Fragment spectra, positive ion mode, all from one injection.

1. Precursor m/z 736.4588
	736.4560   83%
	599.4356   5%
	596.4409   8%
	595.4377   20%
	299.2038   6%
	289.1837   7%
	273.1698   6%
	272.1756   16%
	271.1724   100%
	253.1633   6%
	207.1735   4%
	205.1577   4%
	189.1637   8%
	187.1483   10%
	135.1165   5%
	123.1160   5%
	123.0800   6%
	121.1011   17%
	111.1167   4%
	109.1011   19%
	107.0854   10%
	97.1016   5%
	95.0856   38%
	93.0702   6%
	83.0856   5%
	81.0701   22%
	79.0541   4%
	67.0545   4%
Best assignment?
Small ions: 123.0800 C8H11O+, 121.1011 C9H13+, 109.1011 C8H13+, 107.0854 C8H11+, 97.1016 C7H13+, 95.0856 C7H11+, 93.0702 C7H9+, 83.0856 C6H11+, 81.0701 C6H9+. Retention 15.2 min.

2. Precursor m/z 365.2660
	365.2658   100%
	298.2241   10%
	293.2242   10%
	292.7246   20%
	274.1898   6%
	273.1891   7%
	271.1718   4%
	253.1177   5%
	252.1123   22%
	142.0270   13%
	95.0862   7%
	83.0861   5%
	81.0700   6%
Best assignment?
Ion formula C20H38NaO4+; adduct and structure open. This ion alone may not settle the call. Retention 15.0 min.

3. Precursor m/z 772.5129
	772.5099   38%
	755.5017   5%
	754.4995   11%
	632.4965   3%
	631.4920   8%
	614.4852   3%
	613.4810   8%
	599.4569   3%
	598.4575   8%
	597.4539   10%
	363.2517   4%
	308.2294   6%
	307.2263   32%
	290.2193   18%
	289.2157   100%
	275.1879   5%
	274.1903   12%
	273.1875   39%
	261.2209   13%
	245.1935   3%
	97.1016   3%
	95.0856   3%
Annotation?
Tentatively the lipid PE 36:4;O2 (C41H74NO10P, [M+H]+). (p = 0.53). Retention 15.3 min.
Assigned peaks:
- 261.2209 C18H29O+
- 289.2157 C19H29O2+
- 307.2263 C19H31O3+
- 363.2517 C22H35O4+
- 598.4575 C34H65NO5P+ (C7H10O5 lost)
- 631.4920 C39H67O6+ (C2H8NO4P lost)
- 754.4995 C41H73NO9P+ (H2O lost)
- 772.5099 C41H75NO10P+ (precursor)

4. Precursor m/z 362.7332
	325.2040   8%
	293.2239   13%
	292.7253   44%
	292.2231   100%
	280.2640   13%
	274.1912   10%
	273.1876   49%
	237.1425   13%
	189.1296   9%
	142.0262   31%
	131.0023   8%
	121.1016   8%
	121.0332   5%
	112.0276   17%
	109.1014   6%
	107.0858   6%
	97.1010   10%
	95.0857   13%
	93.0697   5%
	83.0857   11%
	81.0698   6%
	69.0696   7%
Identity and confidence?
Small ions: 121.1016 C9H13+, 109.1014 C8H13+, 107.0858 C8H11+, 97.1010 C7H13+, 95.0857 C7H11+, 93.0697 C7H9+, 83.0857 C6H11+, 81.0698 C6H9+, 69.0696 C5H9+. Retention 15.0 min.

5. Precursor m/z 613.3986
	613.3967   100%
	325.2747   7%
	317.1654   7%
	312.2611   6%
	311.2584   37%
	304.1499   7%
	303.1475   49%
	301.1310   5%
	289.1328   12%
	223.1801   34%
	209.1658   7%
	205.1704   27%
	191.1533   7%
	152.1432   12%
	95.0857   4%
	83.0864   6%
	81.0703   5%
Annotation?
Small ions: 152.1432 C10H18N+, 95.0857 C7H11+, 81.0703 C6H9+. Retention 15.2 min.

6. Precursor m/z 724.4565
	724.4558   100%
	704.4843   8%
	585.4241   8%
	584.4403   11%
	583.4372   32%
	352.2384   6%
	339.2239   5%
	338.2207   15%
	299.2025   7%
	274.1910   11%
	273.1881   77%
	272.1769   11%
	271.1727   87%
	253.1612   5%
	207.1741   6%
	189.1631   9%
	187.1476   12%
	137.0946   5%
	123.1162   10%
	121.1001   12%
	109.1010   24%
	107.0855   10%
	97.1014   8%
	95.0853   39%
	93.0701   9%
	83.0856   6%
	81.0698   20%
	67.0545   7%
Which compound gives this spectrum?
Mass differences fit C2H8NO4P to 583.4372. Small ions: 123.1162 C9H15+, 109.1010 C8H13+, 107.0855 C8H11+, 97.1014 C7H13+, 95.0853 C7H11+, 93.0701 C7H9+, 83.0856 C6H11+, 81.0698 C6H9+, 67.0545 C5H7+. Retention 15.3 min.

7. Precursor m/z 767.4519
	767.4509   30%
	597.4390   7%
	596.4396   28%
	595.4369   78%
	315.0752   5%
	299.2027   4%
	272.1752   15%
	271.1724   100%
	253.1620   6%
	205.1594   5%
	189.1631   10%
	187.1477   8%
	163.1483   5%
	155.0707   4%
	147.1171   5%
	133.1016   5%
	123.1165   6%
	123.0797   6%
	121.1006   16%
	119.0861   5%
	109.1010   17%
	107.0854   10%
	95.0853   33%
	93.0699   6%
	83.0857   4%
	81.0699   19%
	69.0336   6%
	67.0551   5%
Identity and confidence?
Small ions: 163.1483 C12H19+, 147.1171 C11H15+, 123.1165 C9H15+, 121.1006 C9H13+, 109.1010 C8H13+, 107.0854 C8H11+, 95.0853 C7H11+, 93.0699 C7H9+, 81.0699 C6H9+, 69.0336 C4H5O+. Retention 15.0 min.

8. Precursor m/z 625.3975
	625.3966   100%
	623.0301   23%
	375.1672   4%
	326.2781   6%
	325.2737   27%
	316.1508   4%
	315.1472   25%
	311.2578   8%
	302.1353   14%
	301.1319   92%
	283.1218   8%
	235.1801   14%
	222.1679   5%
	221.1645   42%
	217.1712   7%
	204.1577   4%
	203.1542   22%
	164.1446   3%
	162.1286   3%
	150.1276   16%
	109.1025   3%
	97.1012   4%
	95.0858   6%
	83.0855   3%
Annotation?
Small ions: 150.1276 C10H16N+, 95.0858 C7H11+. Retention 15.2 min.

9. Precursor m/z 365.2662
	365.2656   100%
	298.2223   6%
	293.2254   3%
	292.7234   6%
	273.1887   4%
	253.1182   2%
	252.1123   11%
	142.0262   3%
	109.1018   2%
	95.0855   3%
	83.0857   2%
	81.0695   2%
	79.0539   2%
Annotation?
Ion formula C20H38NaO4+; adduct and structure open. This ion alone may not settle the call. Retention 15.1 min.

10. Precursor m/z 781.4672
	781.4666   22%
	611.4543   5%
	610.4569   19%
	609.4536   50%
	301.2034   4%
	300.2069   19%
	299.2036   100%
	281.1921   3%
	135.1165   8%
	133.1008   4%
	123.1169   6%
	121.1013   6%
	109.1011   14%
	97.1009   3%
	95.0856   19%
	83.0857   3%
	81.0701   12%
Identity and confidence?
Small ions: 135.1165 C10H15+, 123.1169 C9H15+, 121.1013 C9H13+, 109.1011 C8H13+, 95.0856 C7H11+, 81.0701 C6H9+. Retention 15.3 min.

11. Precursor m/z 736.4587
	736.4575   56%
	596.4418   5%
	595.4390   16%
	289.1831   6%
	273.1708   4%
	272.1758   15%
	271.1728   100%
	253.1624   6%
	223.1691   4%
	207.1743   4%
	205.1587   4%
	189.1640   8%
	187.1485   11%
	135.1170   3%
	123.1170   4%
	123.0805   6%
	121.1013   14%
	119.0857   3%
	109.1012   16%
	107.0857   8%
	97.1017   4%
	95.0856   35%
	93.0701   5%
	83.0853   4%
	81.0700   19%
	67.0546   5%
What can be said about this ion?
Mass differences fit C2H8NO4P to 595.4390. Small ions: 123.0805 C8H11O+, 121.1013 C9H13+, 109.1012 C8H13+, 107.0857 C8H11+, 95.0856 C7H11+, 93.0701 C7H9+, 81.0700 C6H9+. Retention 15.2 min.

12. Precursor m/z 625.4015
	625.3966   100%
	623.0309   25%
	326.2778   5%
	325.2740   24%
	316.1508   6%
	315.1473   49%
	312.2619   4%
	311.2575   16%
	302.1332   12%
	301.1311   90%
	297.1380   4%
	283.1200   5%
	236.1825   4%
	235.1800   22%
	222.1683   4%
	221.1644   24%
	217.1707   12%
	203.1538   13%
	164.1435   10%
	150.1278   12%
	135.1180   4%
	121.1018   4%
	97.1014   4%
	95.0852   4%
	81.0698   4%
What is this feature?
Small ions: 164.1435 C11H18N+, 150.1278 C10H16N+. Retention 15.1 min.

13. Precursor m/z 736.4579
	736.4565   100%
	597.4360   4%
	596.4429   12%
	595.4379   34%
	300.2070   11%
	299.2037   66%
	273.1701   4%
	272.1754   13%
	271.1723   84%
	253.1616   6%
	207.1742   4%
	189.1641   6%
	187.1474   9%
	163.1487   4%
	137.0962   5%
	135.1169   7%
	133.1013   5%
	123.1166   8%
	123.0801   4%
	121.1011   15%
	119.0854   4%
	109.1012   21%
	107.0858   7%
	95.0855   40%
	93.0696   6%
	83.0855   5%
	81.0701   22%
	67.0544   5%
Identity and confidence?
Mass differences fit C2H8NO4P to 595.4379. Small ions: 137.0962 C9H13O+, 135.1169 C10H15+, 133.1013 C10H13+, 123.1166 C9H15+, 121.1011 C9H13+, 109.1012 C8H13+, 107.0858 C8H11+, 95.0855 C7H11+, 93.0696 C7H9+, 83.0855 C6H11+, 81.0701 C6H9+, 67.0544 C5H7+. Retention 15.0 min.

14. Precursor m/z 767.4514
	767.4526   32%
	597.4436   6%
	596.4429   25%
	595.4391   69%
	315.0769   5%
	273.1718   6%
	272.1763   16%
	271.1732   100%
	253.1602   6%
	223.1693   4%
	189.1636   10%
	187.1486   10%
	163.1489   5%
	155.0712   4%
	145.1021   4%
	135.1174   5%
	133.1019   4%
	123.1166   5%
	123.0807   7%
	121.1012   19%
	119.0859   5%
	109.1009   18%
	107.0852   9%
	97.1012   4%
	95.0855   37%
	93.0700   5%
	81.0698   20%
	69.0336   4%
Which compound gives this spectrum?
Small ions: 123.1166 C9H15+, 123.0807 C8H11O+, 121.1012 C9H13+, 119.0859 C9H11+, 109.1009 C8H13+, 107.0852 C8H11+, 95.0855 C7H11+, 81.0698 C6H9+. Retention 15.0 min.

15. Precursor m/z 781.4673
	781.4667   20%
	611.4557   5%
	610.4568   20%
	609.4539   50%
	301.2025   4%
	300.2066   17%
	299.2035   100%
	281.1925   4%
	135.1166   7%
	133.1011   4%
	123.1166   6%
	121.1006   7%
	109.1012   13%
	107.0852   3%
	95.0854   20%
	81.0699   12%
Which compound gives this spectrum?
Small ions: 135.1166 C10H15+, 123.1166 C9H15+, 121.1006 C9H13+, 109.1012 C8H13+, 95.0854 C7H11+, 81.0699 C6H9+. Retention 15.3 min.

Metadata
Organism: Pseudoalteromonas
MS platform: impact II
Sample: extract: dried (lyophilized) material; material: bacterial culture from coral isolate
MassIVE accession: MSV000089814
